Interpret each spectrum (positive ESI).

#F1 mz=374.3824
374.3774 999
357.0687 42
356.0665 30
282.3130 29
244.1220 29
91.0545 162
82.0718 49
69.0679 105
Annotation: Best ion formula, uncertain: C26H48N+. Elutes at 5.4 min.

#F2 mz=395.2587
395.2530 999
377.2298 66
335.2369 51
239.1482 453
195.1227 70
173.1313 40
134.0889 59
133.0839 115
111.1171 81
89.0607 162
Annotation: Best ion formula, uncertain: C19H40O6P+. Elutes at 4.8 min.

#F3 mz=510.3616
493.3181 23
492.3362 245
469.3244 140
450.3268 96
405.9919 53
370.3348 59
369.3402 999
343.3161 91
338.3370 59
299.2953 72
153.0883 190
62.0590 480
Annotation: Neutral losses: C2H8NO4P to 369.3402. Composition C25H53NO7P+; not identified further. A better scan would help confirm this. Elutes at 4.9 min.

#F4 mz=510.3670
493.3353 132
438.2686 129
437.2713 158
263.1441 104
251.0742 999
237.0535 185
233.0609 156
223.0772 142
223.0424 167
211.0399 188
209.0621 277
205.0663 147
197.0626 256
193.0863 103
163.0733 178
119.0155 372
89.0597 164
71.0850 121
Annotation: Neutral losses: NH3 to 493.3353. Best ion formula, uncertain: C25H52NO9+. Elutes at 5.5 min.

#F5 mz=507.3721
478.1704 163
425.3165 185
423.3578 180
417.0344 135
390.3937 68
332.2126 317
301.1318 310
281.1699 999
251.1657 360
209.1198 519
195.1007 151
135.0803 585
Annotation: Best ion formula, uncertain: C28H52NaO6+. A better scan would help confirm this. Elutes at 4.7 min.

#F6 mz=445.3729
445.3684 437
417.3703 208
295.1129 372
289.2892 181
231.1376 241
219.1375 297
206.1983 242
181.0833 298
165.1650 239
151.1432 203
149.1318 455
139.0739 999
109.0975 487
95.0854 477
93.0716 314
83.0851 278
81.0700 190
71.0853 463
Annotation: Best ion formula, uncertain: C29H49O3+. Elutes at 5.7 min.

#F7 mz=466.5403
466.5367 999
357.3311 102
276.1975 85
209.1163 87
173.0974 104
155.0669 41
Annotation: Best ion formula, uncertain: C32H68N+. A better scan would help confirm this. Elutes at 5.7 min.

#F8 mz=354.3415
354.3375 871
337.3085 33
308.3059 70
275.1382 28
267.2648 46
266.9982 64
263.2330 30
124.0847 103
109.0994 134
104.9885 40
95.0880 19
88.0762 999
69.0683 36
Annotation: C22H44NO2+; most likely C22H43NO2 as [M+H]+. No structure assigned. A better scan would help confirm this. Elutes at 5.0 min.

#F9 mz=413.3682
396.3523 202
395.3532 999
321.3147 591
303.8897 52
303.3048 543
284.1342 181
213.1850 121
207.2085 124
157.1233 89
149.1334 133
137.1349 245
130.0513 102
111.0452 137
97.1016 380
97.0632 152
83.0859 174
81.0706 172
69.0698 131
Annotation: Neutral losses: H2O to 395.3532. A weak lead: MG 22:1, C25H48O4, [M+H]+. A better scan would help confirm this. Elutes at 5.4 min.

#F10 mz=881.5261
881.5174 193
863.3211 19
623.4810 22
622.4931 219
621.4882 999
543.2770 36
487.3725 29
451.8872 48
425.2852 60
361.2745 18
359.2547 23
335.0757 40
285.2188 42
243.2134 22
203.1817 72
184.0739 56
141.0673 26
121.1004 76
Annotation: A weak lead: PI 38:7, C47H77O13P, [M+H]+. Elutes at 5.2 min.

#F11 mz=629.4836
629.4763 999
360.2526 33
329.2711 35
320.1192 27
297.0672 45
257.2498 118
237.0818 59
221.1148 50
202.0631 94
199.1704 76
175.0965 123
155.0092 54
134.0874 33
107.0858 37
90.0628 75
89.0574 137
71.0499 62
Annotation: Low-mass fragments fit 107.0858 C8H11+, 71.0499 C4H7O+. Formula: undetermined. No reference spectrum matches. Elutes at 5.6 min.

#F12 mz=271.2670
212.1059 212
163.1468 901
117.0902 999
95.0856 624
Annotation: Best ion formula, uncertain: C17H35O2+. A better scan would help confirm this. Elutes at 5.4 min.
Ranked candidates for C17H34O2 [M+H]+: Methyl hexadecanoate, CCCCCCCCCCCCCCCC(=O)OC, p=0.19; Ethyl pentadecanoate, CCCCCCCCCCCCCCC(=O)OCC, p=0.10; 12-Methyltetradecyl acetate, CCC(C)CCCCCCCCCCCOC(C)=O, p=0.05; other, p=0.66

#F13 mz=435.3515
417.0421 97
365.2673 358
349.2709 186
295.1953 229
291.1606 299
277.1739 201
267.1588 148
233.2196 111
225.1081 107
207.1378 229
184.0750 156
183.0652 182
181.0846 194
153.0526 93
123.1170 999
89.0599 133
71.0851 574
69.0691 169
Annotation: Best ion formula, uncertain: C27H47O4+. Elutes at 5.1 min.

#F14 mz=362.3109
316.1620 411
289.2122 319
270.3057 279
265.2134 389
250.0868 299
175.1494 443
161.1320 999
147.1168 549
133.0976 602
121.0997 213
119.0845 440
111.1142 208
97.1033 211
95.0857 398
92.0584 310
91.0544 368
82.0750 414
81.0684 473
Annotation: Composition C23H40NO2+; not identified further. A better scan would help confirm this. Elutes at 5.0 min.

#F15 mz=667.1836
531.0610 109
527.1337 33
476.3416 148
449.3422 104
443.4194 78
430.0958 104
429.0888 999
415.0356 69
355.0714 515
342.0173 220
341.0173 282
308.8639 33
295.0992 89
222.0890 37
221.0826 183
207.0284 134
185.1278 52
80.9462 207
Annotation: Reads as siloxane background ion. Elutes at 4.9 min.

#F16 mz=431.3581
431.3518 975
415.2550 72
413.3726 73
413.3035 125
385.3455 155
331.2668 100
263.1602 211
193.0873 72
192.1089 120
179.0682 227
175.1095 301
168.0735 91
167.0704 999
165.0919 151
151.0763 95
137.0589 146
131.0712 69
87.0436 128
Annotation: Low-mass fragments fit 165.0919 C10H13O2+, 87.0436 C4H7O2+. Formula: undetermined. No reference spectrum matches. Elutes at 5.6 min.

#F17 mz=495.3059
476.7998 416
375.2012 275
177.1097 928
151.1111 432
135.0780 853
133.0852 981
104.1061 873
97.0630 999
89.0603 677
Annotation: Best ion formula, uncertain: C29H45NaO3P+. This ion alone may not settle the call. Elutes at 5.1 min.

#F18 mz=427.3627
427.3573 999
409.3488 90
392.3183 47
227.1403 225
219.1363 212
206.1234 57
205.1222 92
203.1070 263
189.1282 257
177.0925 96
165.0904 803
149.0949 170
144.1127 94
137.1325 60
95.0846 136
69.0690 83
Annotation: Neutral losses: H2O to 409.3488. Best ion formula, uncertain: C29H47O2+. A better scan would help confirm this. Elutes at 5.5 min.

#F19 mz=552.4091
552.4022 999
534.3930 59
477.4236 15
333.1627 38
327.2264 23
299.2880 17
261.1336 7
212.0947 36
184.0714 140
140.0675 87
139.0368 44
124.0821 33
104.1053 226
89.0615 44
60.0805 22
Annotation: Neutral losses: H2O to 534.3930. Composition C28H59NO7P+; not identified further. A better scan would help confirm this. Elutes at 4.8 min.

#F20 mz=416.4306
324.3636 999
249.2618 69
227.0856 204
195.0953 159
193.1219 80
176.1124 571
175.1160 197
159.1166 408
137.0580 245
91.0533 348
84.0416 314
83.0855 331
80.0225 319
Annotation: Composition C29H54N+; not identified further. Likely class: Benzene and substituted derivatives. A better scan would help confirm this. Elutes at 5.2 min.
Ranked candidates: benzyl-icosyl-dimethylazanium, CCCCCCCCCCCCCCCCCCCC[N+](C)(C)Cc1ccccc1 as [M]+, p=0.39; N-benzyldocosan-1-amine, CCCCCCCCCCCCCCCCCCCCCCNCc1ccccc1 as [M+H]+, p=0.04; other, p=0.57

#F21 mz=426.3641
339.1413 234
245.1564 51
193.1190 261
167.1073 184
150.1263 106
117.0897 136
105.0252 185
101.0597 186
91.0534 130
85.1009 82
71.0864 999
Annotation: Best ion formula, uncertain: C25H48NO4+. A better scan would help confirm this. Elutes at 4.7 min.

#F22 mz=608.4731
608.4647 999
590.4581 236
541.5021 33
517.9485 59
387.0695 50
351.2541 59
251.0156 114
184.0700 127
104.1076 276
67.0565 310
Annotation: Neutral losses: H2O to 590.4581. Composition C32H67NO7P+; not identified further. A better scan would help confirm this. Elutes at 5.8 min.

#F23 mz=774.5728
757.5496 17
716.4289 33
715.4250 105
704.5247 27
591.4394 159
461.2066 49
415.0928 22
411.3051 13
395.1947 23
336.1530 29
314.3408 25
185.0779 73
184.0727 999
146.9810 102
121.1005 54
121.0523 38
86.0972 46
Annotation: C42H81NO9P+; most likely C42H80NO9P as [M+H]+. No structure assigned. Likely class: Glycerophospholipids. Elutes at 5.5 min.

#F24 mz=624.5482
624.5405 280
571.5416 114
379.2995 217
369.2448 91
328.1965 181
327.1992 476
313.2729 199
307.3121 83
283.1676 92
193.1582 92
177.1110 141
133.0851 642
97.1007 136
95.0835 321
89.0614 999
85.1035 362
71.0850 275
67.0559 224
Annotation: Low-mass fragments fit 97.1007 C7H13+, 71.0850 C5H11+. Formula: undetermined. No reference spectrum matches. Elutes at 5.2 min.

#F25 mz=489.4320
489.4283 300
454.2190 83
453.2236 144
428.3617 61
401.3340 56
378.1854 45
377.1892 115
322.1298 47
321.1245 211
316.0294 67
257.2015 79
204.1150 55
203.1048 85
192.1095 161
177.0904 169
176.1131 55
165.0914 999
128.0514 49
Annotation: Ranked ion formulas (unconfirmed): C32H57O3+ 0.17. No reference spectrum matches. Elutes at 5.1 min.

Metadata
MS platform: 6560 Q-TOF LC/MS
Preparation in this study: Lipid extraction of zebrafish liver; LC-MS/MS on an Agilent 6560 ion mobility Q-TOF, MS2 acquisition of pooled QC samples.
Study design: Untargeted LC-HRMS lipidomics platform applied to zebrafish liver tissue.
This injection: run type: pooled QC
Project: Lipidomics of zebrafish liver tissues
Repository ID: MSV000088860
